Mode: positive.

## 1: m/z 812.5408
high (> 50 %)	184.0719 207.9980
mid (15–50 %)	627.5331 [C41H71O4+] 629.5502 [C41H73O4+] 630.5533 [C41H74O4+•]
low (≤ 15 %)	109.1015 [C8H13+] 209.0010 234.1231 268.2747 605.5405 625.5142 628.5381 [C37H75NO4P+] 631.5695 812.5359 [C44H79NO10P+ (precursor)]
-> A weak lead: PS 38:4, C44H78NO10P, [M+H]+. Estimated probability 0.62. Elutes at 5.8 min.

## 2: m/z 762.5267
high (> 50 %)	184.0738 577.5125
mid (15–50 %)	575.4965 578.5156 [C36H68NO4+]
low (≤ 15 %)	100.9316 141.1049 155.0087 267.1232 [C14H19O5+] 352.2870 366.0968 497.8159 662.2266 670.4102 686.1079
-> Likely formula C40H76NO10P ([M+H]+, ion C40H77NO10P+). Estimated probability 0.81. Elutes at 5.8 min.

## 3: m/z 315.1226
high (> 50 %)	105.0333 [C7H5O+ benzoyl] 149.0597 [C9H9O2+ (piece *CCOC(=O)c1ccccc1)]
low (≤ 15 %)	77.0389 [C6H5+ phenyl] 78.0751 106.0368 107.0367 150.0636 181.0904 239.1210
-> Likely Diethylene glycol dibenzoate, O=C(OCCOCCOC(=O)c1ccccc1)c1ccccc1 (C18H18O5, [M+H]+). Estimated probability 0.82. Elutes at 6.3 min.
Chance of each structure for C18H18O5 [M+H]+: Diethylene glycol dibenzoate, O=C(OCCOCCOC(=O)c1ccccc1)c1ccccc1: 0.82 | none of these: 0.18

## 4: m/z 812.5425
high (> 50 %)	184.0726
mid (15–50 %)	207.9966 341.3067 [C24H39N+•] 627.5320 [C41H71O4+] 629.5554
low (≤ 15 %)	95.0836 120.9685 [C2H2O4P+] 138.9859 337.1037 [C13H22O8P+] 460.3992 [C26H54NO5+] 605.5494 [C39H73O4+] 630.5543 631.5508 [C37H75O7+] 812.5366 [C44H79NO10P+ (precursor)]
-> A weak lead: PS 38:4, C44H78NO10P, [M+H]+. Estimated probability 0.53. Elutes at 6.3 min.

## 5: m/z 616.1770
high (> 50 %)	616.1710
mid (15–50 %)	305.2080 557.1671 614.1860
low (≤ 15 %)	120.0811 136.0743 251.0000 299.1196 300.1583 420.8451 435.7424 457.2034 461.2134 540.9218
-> By mass alone: 120.0811 C8H10N+. Commonly read as 120.0811 (phenylalanine immonium), though other structures fit. Elutes at 6.4 min.

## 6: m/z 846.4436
high (> 50 %)	437.1912 [C33H25O+]
mid (15–50 %)	119.0886 415.2112 [C24H31O6+]
low (≤ 15 %)	103.0522 135.0953 136.0699 281.1344 385.1794 [C26H25O3+] 417.2118 [C20H33O9+] 545.7427 665.5198 685.4609 781.3320 807.9924
-> Tentative composition C48H64NO12+. Another ion of the same compound would help confirm this. Estimated probability 0.68. Elutes at 6.1 min.

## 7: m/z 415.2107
high (> 50 %)	119.0857 [C9H11+]
low (≤ 15 %)	91.0552 107.0862 [C8H11+] 117.0708 120.0888 130.0996 136.9323 141.0971 148.9592 172.9526 190.9613 213.8915 213.9789 228.9823
-> Likely formula C24H30O6 ([M+H]+, ion C24H31O6+). Estimated probability 0.71. Elutes at 5.9 min.

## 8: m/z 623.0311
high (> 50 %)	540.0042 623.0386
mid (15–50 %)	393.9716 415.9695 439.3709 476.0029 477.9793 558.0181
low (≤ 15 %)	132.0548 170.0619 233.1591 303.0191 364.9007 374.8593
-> By mass alone: 132.0548 C7H6N3+. Elutes at 5.5 min.

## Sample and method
Organism or sample type: Homo sapiens
Acquired on: maXis
Extract: ethyl acetate and methanol
Clinical group: cystic fibrosis
Material: sputum
Method: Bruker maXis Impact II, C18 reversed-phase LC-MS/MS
Project: Longitudinal CF Sputum Samples
